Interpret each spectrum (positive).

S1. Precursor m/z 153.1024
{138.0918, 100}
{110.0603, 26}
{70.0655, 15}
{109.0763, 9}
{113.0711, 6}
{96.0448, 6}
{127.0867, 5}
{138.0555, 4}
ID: Ion formula C8H13N2O+; adduct and structure open. RT 39 s.

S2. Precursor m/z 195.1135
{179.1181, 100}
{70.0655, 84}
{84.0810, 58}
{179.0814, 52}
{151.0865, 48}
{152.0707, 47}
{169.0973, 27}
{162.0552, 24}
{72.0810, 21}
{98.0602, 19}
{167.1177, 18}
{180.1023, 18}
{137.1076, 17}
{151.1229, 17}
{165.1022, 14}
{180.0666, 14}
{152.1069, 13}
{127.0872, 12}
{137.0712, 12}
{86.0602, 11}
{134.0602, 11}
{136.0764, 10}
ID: Ion formula probably C10H15N2O2+. This scan alone may not settle the call. RT 40 s.
Possible structures for C10H14N2O2 [M+H]+ (probability): O=C1C2CCCN2C(=O)C2CCCN12, p=17%; something else, p=83%
Peaks: m/z 70.0655 C4H8N+; m/z 72.0810 C4H10N+; m/z 84.0810 C5H10N+; m/z 86.0602 C4H8NO+; m/z 98.0602 C5H8NO+; m/z 127.0872 C6H11N2O+; m/z 134.0602 C8H8NO+; m/z 136.0764 C8H10NO+; m/z 137.0712 C7H9N2O+; m/z 137.1076 C8H13N2+; m/z 151.0865 C8H11N2O+; m/z 151.1229 C9H15N2+; m/z 152.0707 C8H10NO2+; m/z 152.1069 C9H14NO+; m/z 165.1022 C9H13N2O+; m/z 167.1177 C9H15N2O+; m/z 169.0973 C8H13N2O2+; m/z 179.0814 C9H11N2O2+

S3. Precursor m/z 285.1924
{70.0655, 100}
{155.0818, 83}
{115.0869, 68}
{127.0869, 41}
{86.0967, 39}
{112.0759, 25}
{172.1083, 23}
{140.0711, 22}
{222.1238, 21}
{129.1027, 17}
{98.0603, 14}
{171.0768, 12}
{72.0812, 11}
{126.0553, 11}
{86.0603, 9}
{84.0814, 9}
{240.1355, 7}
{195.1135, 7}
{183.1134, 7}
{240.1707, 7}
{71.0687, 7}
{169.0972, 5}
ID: Ion C13H25N4O3+, likely [M+H]+ of C13H24N4O3; structure open. RT 40 s.
Peaks: m/z 70.0655 C4H8N+; m/z 72.0812 C4H10N+; m/z 84.0814 C5H10N+; m/z 86.0603 C4H8NO+; m/z 86.0967 C5H12N+; m/z 98.0603 C5H8NO+; m/z 112.0759 C6H10NO+; m/z 115.0869 C5H11N2O+; m/z 126.0553 C6H8NO2+; m/z 127.0869 C6H11N2O+; m/z 129.1027 C6H13N2O+; m/z 140.0711 C7H10NO2+; m/z 155.0818 C7H11N2O2+; m/z 169.0972 C8H13N2O2+; m/z 171.0768 C7H11N2O3+; m/z 172.1083 C7H14N3O2+; m/z 183.1134 C9H15N2O2+; m/z 195.1135 C10H15N2O2+; m/z 222.1238 C11H16N3O2+; m/z 240.1355 C11H18N3O3+; m/z 240.1707 C12H22N3O2+

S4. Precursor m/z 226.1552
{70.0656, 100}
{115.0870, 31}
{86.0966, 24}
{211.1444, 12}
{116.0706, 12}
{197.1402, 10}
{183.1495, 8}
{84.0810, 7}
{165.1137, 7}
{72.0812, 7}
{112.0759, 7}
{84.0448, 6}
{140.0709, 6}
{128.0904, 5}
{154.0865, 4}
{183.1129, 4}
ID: Ion formula probably C11H20N3O2+. RT 40 s.
Peaks: m/z 70.0656 C4H8N+; m/z 72.0812 C4H10N+; m/z 84.0448 C4H6NO+; m/z 84.0810 C5H10N+; m/z 86.0966 C5H12N+; m/z 112.0759 C6H10NO+; m/z 115.0870 C5H11N2O+; m/z 116.0706 C5H10NO2+; m/z 140.0709 C7H10NO2+; m/z 154.0865 C8H12NO2+; m/z 183.1129 C9H15N2O2+; m/z 183.1495 C10H19N2O+

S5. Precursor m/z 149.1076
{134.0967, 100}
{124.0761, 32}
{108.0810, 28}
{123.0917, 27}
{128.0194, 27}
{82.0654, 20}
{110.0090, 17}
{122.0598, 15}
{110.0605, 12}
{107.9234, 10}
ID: Ion formula C9H13N2+; adduct and structure open. RT 40 s.

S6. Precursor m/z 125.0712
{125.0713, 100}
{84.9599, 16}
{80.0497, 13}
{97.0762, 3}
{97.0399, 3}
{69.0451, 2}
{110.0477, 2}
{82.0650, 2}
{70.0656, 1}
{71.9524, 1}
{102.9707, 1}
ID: Ion formula probably C6H9N2O+. RT 41 s.
Peaks: m/z 69.0451 C3H5N2+; m/z 70.0656 C4H8N+; m/z 80.0497 C5H6N+; m/z 82.0650 C5H8N+; m/z 97.0399 C4H5N2O+; m/z 97.0762 C5H9N2+; m/z 110.0477 C5H6N2O+•; m/z 125.0713 precursor

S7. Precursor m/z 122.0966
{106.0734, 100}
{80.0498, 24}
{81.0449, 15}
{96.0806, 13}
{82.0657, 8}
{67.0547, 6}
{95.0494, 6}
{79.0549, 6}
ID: Ion C8H12N+, likely [M+H]+ of C8H11N; structure open. Some main peaks are unassigned, so the spectrum may be mixed. RT 41 s.

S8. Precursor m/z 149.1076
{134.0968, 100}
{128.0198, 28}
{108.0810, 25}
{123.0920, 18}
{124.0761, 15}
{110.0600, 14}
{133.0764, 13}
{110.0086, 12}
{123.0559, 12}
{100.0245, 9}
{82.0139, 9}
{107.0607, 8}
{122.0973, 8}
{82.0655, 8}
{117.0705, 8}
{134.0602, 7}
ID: Ion formula C9H13N2+; adduct and structure open. RT 41 s.

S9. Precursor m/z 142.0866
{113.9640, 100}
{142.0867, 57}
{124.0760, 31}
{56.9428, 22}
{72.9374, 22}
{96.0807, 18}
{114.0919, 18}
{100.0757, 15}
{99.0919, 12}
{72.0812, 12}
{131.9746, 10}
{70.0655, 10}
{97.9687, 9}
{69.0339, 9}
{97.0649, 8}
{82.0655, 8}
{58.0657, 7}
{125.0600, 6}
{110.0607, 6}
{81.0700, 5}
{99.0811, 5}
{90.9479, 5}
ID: Ion C7H12NO2+, likely [M+H]+ of C7H11NO2; structure open. RT 42 s.

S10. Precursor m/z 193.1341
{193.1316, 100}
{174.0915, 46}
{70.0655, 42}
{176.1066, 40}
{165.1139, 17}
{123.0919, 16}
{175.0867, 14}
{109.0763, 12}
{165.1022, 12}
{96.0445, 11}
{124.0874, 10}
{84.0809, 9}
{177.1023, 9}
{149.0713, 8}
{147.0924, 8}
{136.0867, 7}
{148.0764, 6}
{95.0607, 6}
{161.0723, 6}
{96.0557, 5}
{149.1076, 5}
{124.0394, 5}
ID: Mass differences fit NH3 to 176.1066, C2H4 to 165.1022, C2H7N to 148.0764, C2H6O to 147.0924. Formula candidates: C11H17N2O+ (score 0.89, explains 56%). If right, neutral C11H16N2O, [M+H]+. Assuming C11H17N2O+: peaks explained: 177.1023 C10H13N2O+, 176.1066 C11H14NO+, 165.1022 C9H13N2O+, 149.1076 C9H13N2+, 149.0713 C8H9N2O+, 148.0764 C9H10NO+, 147.0924 C9H11N2+, 123.0919 C7H11N2+, 109.0763 C6H9N2+, 96.0445 C5H6NO+, 95.0607 C5H7N2+, 84.0809 C5H10N+, 70.0655 C4H8N+. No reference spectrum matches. RT 42 s.

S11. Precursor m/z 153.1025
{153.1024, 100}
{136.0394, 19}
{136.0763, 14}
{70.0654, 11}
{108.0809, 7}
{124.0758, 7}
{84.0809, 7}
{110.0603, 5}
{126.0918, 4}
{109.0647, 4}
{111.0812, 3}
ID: Ion formula C8H13N2O+; adduct and structure open. RT 43 s.
Peaks: m/z 70.0654 C4H8N+; m/z 84.0809 C5H10N+; m/z 108.0809 C7H10N+; m/z 109.0647 C7H9O+; m/z 110.0603 C6H8NO+; m/z 111.0812 C7H11O+; m/z 124.0758 C7H10NO+; m/z 126.0918 C7H12NO+; m/z 136.0763 C8H10NO+; m/z 153.1024 precursor

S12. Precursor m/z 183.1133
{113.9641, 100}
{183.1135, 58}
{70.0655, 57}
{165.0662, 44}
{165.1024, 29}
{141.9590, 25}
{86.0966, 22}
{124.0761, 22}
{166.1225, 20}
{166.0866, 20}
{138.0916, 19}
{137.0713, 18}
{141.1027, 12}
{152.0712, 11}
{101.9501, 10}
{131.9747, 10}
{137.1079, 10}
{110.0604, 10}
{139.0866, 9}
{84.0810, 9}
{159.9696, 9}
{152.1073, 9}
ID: Ion formula probably C9H15N2O2+. This scan alone may not settle the call. RT 43 s.
Peaks: m/z 70.0655 C4H8N+; m/z 84.0810 C5H10N+; m/z 86.0966 C5H12N+; m/z 110.0604 C6H8NO+; m/z 124.0761 C7H10NO+; m/z 137.0713 C7H9N2O+; m/z 137.1079 C8H13N2+; m/z 138.0916 C8H12NO+; m/z 139.0866 C7H11N2O+; m/z 141.1027 C7H13N2O+; m/z 152.0712 C8H10NO2+; m/z 165.1024 C9H13N2O+; m/z 166.0866 C9H12NO2+; m/z 183.1135 precursor

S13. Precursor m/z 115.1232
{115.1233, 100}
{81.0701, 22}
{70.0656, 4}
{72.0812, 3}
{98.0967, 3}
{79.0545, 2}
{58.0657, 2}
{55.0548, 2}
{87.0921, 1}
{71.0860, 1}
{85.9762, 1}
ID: Ion C6H15N2+, likely [M+H]+ of C6H14N2; structure open. RT 43 s.

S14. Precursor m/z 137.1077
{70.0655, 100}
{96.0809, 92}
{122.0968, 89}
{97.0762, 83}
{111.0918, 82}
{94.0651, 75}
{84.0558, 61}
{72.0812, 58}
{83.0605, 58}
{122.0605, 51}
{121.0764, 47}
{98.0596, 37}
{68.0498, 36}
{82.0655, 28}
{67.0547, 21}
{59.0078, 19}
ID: Ion formula probably C8H13N2+. RT 43 s.
Peaks: m/z 67.0547 C5H7+; m/z 68.0498 C4H6N+; m/z 70.0655 C4H8N+; m/z 72.0812 C4H10N+; m/z 82.0655 C5H8N+; m/z 83.0605 C4H7N2+; m/z 94.0651 C6H8N+; m/z 96.0809 C6H10N+; m/z 97.0762 C5H9N2+; m/z 111.0918 C6H11N2+; m/z 121.0764 C7H9N2+

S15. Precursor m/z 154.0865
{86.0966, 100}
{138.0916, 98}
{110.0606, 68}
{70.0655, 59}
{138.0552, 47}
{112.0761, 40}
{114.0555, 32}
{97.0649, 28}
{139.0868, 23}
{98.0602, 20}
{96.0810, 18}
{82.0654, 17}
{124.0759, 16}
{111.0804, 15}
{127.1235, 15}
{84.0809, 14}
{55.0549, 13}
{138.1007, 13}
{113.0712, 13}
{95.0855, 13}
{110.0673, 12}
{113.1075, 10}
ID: Ion formula probably C8H12NO2+. RT 43 s.
Peaks: m/z 55.0549 C4H7+; m/z 70.0655 C4H8N+; m/z 82.0654 C5H8N+; m/z 84.0809 C5H10N+; m/z 95.0855 C7H11+; m/z 96.0810 C6H10N+; m/z 97.0649 C6H9O+; m/z 98.0602 C5H8NO+; m/z 110.0606 C6H8NO+; m/z 111.0804 C7H11O+; m/z 112.0761 C6H10NO+; m/z 114.0555 C5H8NO2+; m/z 124.0759 C7H10NO+; m/z 138.0552 C7H8NO2+

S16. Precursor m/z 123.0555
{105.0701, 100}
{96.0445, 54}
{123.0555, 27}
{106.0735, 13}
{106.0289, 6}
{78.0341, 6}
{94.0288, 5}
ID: Ion C6H7N2O+, likely [M+H]+ of C6H6N2O; structure open. Some main peaks are unassigned, so the spectrum may be mixed. RT 44 s.

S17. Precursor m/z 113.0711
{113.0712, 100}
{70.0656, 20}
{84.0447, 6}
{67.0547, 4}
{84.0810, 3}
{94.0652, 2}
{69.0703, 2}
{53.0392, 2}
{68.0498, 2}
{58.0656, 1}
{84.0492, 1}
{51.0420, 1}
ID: Ion C5H9N2O+, likely [M+H]+ of C5H8N2O; structure open. RT 44 s.
Possible structures for C5H8N2O [M+H]+ (probability): 4-methyl-5,6-dihydro-1H-pyrimidin-2-one, CC1=NC(=O)NCC1, p=12%; something else, p=88%
Peaks: m/z 53.0392 C4H5+; m/z 58.0656 C3H8N+; m/z 68.0498 C4H6N+; m/z 70.0656 C4H8N+; m/z 84.0447 C4H6NO+; m/z 113.0712 precursor

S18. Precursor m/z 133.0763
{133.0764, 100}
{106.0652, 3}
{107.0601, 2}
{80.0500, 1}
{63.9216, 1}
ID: Ion formula C8H9N2+; adduct and structure open. RT 44 s.
Possible structures (probability): 2-Acetyl-3-ethylpyrazine, CCc1nccnc1C(C)=O as [M+H-H2O]+, p=25%; 2-methylidene-1,3-dihydropyrrolo[2,3-b]pyridine, C=C1Cc2cccnc2N1 as [M+H]+, p=5%; 2-methylidene-1,3-dihydropyrrolo[3,2-c]pyridine, C=C1Cc2cnccc2N1 as [M+H]+, p=4%; 3-Methylpyrrolo[1,2-a]pyrazine, Cc1cn2cccc2cn1 as [M+H]+, p=3%; something else, p=63%
Peaks: m/z 80.0500 C5H6N+; m/z 106.0652 C7H8N+; m/z 107.0601 C6H7N2+; m/z 133.0764 precursor

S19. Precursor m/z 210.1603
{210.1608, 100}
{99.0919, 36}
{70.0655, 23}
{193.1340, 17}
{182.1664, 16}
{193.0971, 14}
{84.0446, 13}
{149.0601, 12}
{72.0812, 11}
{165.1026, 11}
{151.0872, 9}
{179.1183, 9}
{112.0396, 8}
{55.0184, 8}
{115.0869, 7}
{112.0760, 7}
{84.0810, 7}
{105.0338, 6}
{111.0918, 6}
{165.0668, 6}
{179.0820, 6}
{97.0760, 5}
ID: Ion formula probably C11H20N3O+. This scan alone may not settle the call. RT 45 s.
Peaks: m/z 55.0184 C3H3O+; m/z 70.0655 C4H8N+; m/z 72.0812 C4H10N+; m/z 84.0446 C4H6NO+; m/z 84.0810 C5H10N+; m/z 97.0760 C5H9N2+; m/z 99.0919 C5H11N2+; m/z 105.0338 C7H5O+; m/z 111.0918 C6H11N2+; m/z 112.0760 C6H10NO+; m/z 115.0869 C5H11N2O+; m/z 151.0872 C8H11N2O+; m/z 165.1026 C9H13N2O+; m/z 179.1183 C10H15N2O+; m/z 182.1664 C10H20N3+; m/z 193.1340 C11H17N2O+; m/z 210.1608 precursor

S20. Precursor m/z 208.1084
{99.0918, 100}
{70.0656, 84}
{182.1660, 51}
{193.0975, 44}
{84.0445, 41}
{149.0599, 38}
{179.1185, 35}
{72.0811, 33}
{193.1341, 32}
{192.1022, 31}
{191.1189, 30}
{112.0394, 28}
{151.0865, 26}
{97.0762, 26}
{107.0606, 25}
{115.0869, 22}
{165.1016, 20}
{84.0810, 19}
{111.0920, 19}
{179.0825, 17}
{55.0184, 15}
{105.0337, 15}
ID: Ion formula C10H14N3O2+; adduct and structure open. This scan alone may not settle the call. RT 45 s.
Peaks: m/z 55.0184 C3H3O+; m/z 70.0656 C4H8N+; m/z 72.0811 C4H10N+; m/z 84.0445 C4H6NO+; m/z 84.0810 C5H10N+; m/z 97.0762 C5H9N2+; m/z 99.0918 C5H11N2+; m/z 105.0337 C7H5O+; m/z 107.0606 C6H7N2+; m/z 111.0920 C6H11N2+; m/z 112.0394 C5H6NO2+; m/z 115.0869 C5H11N2O+; m/z 149.0599 C9H9O2+; m/z 151.0865 C8H11N2O+; m/z 165.1016 C9H13N2O+; m/z 179.0825 C9H11N2O2+

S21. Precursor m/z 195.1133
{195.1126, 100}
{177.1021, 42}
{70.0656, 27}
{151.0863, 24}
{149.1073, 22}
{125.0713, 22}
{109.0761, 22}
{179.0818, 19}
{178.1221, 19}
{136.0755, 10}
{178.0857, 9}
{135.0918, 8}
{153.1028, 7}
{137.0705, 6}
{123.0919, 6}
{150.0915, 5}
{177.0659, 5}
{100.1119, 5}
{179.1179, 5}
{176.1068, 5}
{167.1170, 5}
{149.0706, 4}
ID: Ion C10H15N2O2+, likely [M+H]+ of C10H14N2O2; structure open. RT 46 s.
Possible structures for C10H14N2O2 [M+H]+ (probability): O=C1C2CCCN2C(=O)C2CCCN12, p=22%; Laccarin, CC(O)=C1C(O)=NC2C1=NCCC2C, p=7%; something else, p=71%
Peaks: m/z 70.0656 C4H8N+; m/z 109.0761 C6H9N2+; m/z 123.0919 C7H11N2+; m/z 125.0713 C6H9N2O+; m/z 135.0918 C8H11N2+; m/z 136.0755 C8H10NO+; m/z 137.0705 C7H9N2O+; m/z 149.0706 C8H9N2O+; m/z 149.1073 C9H13N2+; m/z 150.0915 C9H12NO+; m/z 151.0863 C8H11N2O+; m/z 153.1028 C8H13N2O+; m/z 177.1021 C10H13N2O+; m/z 179.0818 C9H11N2O2+; m/z 195.1126 precursor

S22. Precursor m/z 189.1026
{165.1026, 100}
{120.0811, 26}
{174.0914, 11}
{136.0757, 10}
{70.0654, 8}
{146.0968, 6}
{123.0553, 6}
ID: Ion formula probably C11H13N2O+. RT 46 s.

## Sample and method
Organism: Homo sapiens
Instrument: Q Exactive
This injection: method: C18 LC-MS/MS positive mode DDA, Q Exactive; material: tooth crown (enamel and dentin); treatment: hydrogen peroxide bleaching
Project: phase 3 300 human teeth samples
